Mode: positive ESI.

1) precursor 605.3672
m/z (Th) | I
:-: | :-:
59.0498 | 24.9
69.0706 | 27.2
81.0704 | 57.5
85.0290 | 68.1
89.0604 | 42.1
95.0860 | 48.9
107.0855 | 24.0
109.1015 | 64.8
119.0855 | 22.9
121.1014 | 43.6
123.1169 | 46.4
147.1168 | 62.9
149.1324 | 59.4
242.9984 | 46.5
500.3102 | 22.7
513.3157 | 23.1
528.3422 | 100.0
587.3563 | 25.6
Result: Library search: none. Formula: undetermined. Small ions: 149.1324 C11H17+, 147.1168 C11H15+, 123.1169 C9H15+, 121.1014 C9H13+, 119.0855 C9H11+, 109.1015 C8H13+, 107.0855 C8H11+, 95.0860 C7H11+, 89.0604 C4H9O2+, 85.0290 C4H5O2+, 81.0704 C6H9+, 69.0706 C5H9+, 59.0498 C3H7O+. Commonly read as 89.0604 (polyethylene glycol unit), though other structures fit. Observed at 41.9 min.

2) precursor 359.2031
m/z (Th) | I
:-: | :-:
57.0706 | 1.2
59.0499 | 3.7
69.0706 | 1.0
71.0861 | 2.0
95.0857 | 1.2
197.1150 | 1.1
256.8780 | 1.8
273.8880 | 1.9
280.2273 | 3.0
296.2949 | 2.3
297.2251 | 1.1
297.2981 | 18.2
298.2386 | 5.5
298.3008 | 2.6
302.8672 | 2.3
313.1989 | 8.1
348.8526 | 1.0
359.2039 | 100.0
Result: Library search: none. Formula: undetermined. Mass differences fit CH2O2 to 313.1989. Small ions: 95.0857 C7H11+, 71.0861 C5H11+, 69.0706 C5H9+. Observed at 42.0 min.

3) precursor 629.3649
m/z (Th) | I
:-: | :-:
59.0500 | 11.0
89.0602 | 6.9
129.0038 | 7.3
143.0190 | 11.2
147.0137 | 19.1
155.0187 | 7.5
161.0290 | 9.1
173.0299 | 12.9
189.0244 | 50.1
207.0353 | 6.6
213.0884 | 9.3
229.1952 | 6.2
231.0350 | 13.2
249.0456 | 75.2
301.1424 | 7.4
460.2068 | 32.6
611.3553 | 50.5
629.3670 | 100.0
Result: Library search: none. Formula: undetermined. Mass differences fit H2O to 611.3553. Small ions: 89.0602 C4H9O2+. Observed at 42.1 min.

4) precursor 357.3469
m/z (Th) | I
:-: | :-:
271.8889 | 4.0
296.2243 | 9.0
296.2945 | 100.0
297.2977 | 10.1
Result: Best ion formula, uncertain: C21H45N2O2+. Observed at 42.6 min.
Assigned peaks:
m/z 296.2945 C19H38NO+ (loss of C2H7NO)
Ranked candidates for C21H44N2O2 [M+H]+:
3-(hexadecanoylamino)-N,N-dimethylpropan-1-amine oxide, CCCCCCCCCCCCCCCC(=O)NCCC[N+](C)(C)[O-], p=25%
none of these, p=75%

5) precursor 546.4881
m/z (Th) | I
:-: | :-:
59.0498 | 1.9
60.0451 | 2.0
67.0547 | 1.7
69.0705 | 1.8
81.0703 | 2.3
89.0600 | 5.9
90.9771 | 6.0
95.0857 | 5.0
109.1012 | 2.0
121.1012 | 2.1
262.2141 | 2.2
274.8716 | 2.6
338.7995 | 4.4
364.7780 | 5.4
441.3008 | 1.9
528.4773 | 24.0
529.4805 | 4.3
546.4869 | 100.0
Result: Best ion formula, uncertain: C35H64NO3+. Observed at 42.6 min.
Assigned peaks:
m/z 59.0498 C3H7O+
m/z 60.0451 C2H6NO+
m/z 67.0547 C5H7+
m/z 69.0705 C5H9+
m/z 81.0703 C6H9+
m/z 95.0857 C7H11+
m/z 109.1012 C8H13+
m/z 121.1012 C9H13+
m/z 528.4773 C35H62NO2+ (loss of H2O)
m/z 546.4869 C35H64NO3+ (precursor)

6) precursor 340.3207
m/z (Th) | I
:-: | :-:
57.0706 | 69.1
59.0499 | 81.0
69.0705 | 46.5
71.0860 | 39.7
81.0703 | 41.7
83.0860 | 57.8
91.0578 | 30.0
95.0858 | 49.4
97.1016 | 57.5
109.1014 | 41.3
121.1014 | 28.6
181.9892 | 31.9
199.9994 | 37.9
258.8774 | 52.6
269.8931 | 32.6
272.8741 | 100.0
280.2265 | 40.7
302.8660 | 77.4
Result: C21H42NO2+; most likely C21H38O2 as [M+NH4]+. No structure assigned. Observed at 42.8 min.
Assigned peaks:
m/z 57.0706 C4H9+
m/z 59.0499 C3H7O+
m/z 69.0705 C5H9+
m/z 71.0860 C5H11+
m/z 81.0703 C6H9+
m/z 83.0860 C6H11+
m/z 95.0858 C7H11+
m/z 97.1016 C7H13+
m/z 109.1014 C8H13+
m/z 121.1014 C9H13+

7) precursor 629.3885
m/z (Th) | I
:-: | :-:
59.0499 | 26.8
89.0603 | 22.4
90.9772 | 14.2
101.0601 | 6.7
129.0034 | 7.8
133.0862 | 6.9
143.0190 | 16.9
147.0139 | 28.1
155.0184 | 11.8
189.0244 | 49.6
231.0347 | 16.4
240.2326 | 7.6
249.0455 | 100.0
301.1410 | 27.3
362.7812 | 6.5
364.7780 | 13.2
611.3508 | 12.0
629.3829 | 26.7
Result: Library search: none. Formula: undetermined. Small ions: 133.0862 C6H13O3+, 101.0601 C5H9O2+, 89.0603 C4H9O2+, 59.0499 C3H7O+. Commonly read as 89.0603 (polyethylene glycol unit), though other structures fit. Observed at 43.4 min.

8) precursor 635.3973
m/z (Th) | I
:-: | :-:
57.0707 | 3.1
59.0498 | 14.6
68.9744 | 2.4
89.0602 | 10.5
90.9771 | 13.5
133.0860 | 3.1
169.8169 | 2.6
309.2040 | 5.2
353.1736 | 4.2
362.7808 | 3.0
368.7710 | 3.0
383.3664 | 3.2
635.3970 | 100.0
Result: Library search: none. Formula: undetermined. Small ions: 133.0860 C6H13O3+, 89.0602 C4H9O2+, 59.0498 C3H7O+. Commonly read as 133.0860 (polyethylene glycol unit), 89.0602 (polyethylene glycol unit), though other structures fit. Observed at 43.9 min.

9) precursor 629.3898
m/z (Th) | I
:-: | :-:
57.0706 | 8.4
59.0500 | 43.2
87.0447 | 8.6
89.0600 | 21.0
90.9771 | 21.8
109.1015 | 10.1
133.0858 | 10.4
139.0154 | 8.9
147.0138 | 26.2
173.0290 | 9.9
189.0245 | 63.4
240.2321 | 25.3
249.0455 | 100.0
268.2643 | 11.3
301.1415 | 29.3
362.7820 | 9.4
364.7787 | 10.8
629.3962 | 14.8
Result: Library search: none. Formula: undetermined. Small ions: 133.0858 C6H13O3+, 109.1015 C8H13+, 89.0600 C4H9O2+, 87.0447 C4H7O2+. Commonly read as 89.0600 (polyethylene glycol unit), though other structures fit. Observed at 44.1 min.

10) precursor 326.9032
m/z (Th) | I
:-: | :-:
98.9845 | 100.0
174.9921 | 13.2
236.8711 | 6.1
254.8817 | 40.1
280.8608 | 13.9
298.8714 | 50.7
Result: Reads as inorganic or metal-containing ion. Observed at 44.2 min.

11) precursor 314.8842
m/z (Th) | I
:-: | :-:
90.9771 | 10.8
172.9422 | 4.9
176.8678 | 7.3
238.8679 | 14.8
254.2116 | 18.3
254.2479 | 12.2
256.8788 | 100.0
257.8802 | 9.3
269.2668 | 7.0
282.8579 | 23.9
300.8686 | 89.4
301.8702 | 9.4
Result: Reads as inorganic or metal-containing ion. Observed at 44.6 min.

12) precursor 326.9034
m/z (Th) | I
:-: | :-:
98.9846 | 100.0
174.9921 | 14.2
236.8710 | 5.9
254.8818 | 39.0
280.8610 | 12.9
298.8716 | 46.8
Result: Reads as inorganic or metal-containing ion. Observed at 44.6 min.

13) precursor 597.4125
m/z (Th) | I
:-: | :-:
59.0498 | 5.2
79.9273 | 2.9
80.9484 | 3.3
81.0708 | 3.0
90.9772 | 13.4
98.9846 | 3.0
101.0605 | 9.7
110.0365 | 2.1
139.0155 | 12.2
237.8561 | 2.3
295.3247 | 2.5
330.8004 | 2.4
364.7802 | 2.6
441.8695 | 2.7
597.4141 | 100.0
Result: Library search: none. Formula: undetermined. Small ions: 101.0605 C5H9O2+, 59.0498 C3H7O+. Observed at 44.6 min.

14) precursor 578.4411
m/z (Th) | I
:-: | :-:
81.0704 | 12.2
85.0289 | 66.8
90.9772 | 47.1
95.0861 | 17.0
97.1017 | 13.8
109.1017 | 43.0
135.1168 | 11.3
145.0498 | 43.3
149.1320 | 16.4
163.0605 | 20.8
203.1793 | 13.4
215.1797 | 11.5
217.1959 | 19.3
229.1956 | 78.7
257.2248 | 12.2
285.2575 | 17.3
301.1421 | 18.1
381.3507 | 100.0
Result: C34H60NO6+; most likely C34H56O6 as [M+NH4]+. No structure assigned. Class: Steroids and steroid derivatives. Observed at 45.2 min.
Assigned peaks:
m/z 81.0704 C6H9+
m/z 85.0289 C4H5O2+
m/z 95.0861 C7H11+
m/z 97.1017 C7H13+
m/z 109.1017 C8H13+
m/z 135.1168 C10H15+
m/z 145.0498 C6H9O4+
m/z 149.1320 C11H17+
m/z 163.0605 C6H11O5+
m/z 203.1793 C15H23+
m/z 215.1797 C16H23+
m/z 217.1959 C16H25+
m/z 229.1956 C17H25+
m/z 285.2575 C21H33+

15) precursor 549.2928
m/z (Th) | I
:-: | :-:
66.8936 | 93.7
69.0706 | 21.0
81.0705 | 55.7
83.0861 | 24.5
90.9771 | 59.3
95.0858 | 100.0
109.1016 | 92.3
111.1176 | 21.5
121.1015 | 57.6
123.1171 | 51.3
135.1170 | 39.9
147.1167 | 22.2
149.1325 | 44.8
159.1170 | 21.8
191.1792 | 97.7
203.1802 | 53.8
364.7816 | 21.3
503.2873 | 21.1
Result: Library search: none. Formula: undetermined. Small ions: 159.1170 C12H15+, 149.1325 C11H17+, 147.1167 C11H15+, 135.1170 C10H15+, 123.1171 C9H15+, 121.1015 C9H13+, 111.1176 C8H15+, 109.1016 C8H13+, 95.0858 C7H11+, 83.0861 C6H11+, 81.0705 C6H9+, 69.0706 C5H9+. Observed at 45.2 min.

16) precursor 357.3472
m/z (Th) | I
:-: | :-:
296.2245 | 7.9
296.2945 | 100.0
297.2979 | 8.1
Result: Best ion formula, uncertain: C21H45N2O2+. Observed at 45.7 min.
Assigned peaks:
m/z 296.2945 C19H38NO+ (loss of C2H7NO)
Ranked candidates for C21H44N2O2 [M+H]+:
3-(hexadecanoylamino)-N,N-dimethylpropan-1-amine oxide, CCCCCCCCCCCCCCCC(=O)NCCC[N+](C)(C)[O-], p=25%
none of these, p=75%

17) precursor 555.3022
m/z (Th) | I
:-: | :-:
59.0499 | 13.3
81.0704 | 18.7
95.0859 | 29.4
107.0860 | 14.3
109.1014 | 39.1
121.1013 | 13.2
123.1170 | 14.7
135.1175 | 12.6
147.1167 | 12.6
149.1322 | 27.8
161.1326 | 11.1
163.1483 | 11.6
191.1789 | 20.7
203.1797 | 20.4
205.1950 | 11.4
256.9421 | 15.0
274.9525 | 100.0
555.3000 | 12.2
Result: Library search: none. Formula: undetermined. Small ions: 163.1483 C12H19+, 161.1326 C12H17+, 147.1167 C11H15+, 135.1175 C10H15+, 123.1170 C9H15+, 121.1013 C9H13+, 109.1014 C8H13+, 107.0860 C8H11+, 95.0859 C7H11+, 81.0704 C6H9+. Observed at 45.8 min.

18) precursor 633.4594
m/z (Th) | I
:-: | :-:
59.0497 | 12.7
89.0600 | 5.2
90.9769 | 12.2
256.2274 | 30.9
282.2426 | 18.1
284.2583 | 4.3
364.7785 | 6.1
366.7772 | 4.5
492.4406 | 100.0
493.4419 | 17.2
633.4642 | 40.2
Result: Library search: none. Formula: undetermined. Mass differences fit C2H8NO4P to 492.4406. Small ions: 89.0600 C4H9O2+, 59.0497 C3H7O+. Observed at 45.9 min.

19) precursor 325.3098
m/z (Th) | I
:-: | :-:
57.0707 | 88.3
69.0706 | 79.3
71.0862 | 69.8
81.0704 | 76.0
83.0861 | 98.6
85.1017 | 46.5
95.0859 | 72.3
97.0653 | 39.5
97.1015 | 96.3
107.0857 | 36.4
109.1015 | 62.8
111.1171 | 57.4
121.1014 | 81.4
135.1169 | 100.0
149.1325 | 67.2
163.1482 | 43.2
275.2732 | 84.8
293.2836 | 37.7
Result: Tentatively methyl 7-hydroxyicosanoate, CCCCCCCCCCCCCC(O)CCCCCC(=O)OC or a related isomer (C21H42O3, [M+H-H2O]+). Class: Fatty Acyls. Observed at 46.8 min.
Assigned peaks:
m/z 57.0707 C4H9+
m/z 69.0706 C5H9+
m/z 71.0862 C5H11+
m/z 81.0704 C6H9+
m/z 83.0861 C6H11+
m/z 85.1017 C6H13+
m/z 95.0859 C7H11+
m/z 97.0653 C6H9O+
m/z 97.1015 C7H13+
m/z 107.0857 C8H11+
m/z 109.1015 C8H13+
m/z 111.1171 C8H15+
m/z 121.1014 C9H13+
m/z 135.1169 C10H15+ (loss of C11H26O2)
m/z 149.1325 C11H17+ (loss of C10H24O2)
m/z 163.1482 C12H19+ (loss of C9H22O2)
m/z 275.2732 C20H35+ (loss of CH6O2)
m/z 293.2836 C20H37O+ (loss of CH4O)

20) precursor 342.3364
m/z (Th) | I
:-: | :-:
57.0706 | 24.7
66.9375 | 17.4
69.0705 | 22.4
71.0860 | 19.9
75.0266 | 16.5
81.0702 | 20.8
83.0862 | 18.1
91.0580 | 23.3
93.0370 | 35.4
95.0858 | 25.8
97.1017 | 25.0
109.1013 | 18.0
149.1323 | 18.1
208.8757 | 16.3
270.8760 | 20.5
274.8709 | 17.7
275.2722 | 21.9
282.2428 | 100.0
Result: Best ion formula, uncertain: C21H44NO2+. Another ion of the same compound would help confirm this. Observed at 46.9 min.

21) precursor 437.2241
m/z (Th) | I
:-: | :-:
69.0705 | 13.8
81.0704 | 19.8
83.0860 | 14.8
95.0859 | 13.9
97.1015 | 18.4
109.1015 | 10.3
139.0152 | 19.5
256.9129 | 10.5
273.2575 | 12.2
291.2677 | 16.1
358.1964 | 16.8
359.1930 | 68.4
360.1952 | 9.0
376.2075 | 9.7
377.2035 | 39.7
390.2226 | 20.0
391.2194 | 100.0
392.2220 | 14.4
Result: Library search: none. Formula: undetermined. Mass differences fit CH2O2 to 391.2194, C2H4O2 to 377.2035. Small ions: 109.1015 C8H13+, 97.1015 C7H13+, 95.0859 C7H11+, 83.0860 C6H11+, 81.0704 C6H9+, 69.0705 C5H9+. Observed at 46.9 min.

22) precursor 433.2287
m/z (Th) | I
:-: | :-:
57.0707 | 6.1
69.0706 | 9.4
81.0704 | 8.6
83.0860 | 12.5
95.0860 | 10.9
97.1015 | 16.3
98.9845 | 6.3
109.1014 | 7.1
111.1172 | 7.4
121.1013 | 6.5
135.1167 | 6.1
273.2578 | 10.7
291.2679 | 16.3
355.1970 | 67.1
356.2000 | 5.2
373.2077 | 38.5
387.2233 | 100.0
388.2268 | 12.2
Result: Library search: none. Ranked ion formulas (unconfirmed): C17H37O12+ (73% of fragment height). Mass differences fit C2H4O2 to 373.2077. Small ions: 135.1167 C10H15+, 121.1013 C9H13+, 111.1172 C8H15+, 109.1014 C8H13+, 97.1015 C7H13+, 95.0860 C7H11+, 83.0860 C6H11+, 81.0704 C6H9+, 69.0706 C5H9+. Observed at 47.0 min.

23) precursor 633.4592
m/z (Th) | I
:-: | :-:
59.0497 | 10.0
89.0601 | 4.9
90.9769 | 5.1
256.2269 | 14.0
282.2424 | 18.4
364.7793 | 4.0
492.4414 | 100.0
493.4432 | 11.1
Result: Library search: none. Formula: undetermined. Mass differences fit C2H8NO4P to 492.4414. Small ions: 59.0497 C3H7O+. Observed at 47.1 min.

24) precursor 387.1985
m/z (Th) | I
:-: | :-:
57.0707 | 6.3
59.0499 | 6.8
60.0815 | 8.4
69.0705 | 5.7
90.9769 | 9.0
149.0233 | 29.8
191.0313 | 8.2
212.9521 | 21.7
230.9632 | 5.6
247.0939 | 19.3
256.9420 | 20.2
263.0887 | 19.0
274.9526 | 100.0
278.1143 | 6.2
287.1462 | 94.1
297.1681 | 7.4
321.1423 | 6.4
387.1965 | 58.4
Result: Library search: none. Formula: undetermined. Small ions: 149.0233 C8H5O3+, 69.0705 C5H9+, 60.0815 C3H10N+, 59.0499 C3H7O+. Commonly read as 149.0233 (phthalate), though other structures fit. Observed at 47.6 min.

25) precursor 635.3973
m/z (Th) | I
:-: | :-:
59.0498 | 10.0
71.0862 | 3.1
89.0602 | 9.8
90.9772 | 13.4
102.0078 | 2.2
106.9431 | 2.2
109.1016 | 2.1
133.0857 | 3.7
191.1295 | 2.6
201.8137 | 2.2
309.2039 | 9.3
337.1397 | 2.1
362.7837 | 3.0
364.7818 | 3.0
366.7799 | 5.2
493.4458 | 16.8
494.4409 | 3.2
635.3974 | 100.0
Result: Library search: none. Formula: undetermined. Small ions: 109.1016 C8H13+, 89.0602 C4H9O2+, 71.0862 C5H11+, 59.0498 C3H7O+. Commonly read as 89.0602 (polyethylene glycol unit), though other structures fit. Observed at 47.8 min.

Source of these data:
Species: Bathymodiolus brooksi
Mass spectrometer: Q Exactive
Preparation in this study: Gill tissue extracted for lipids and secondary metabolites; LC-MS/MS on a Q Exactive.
Material: gill tissue
Project: Bathymodiolus comp
Accession: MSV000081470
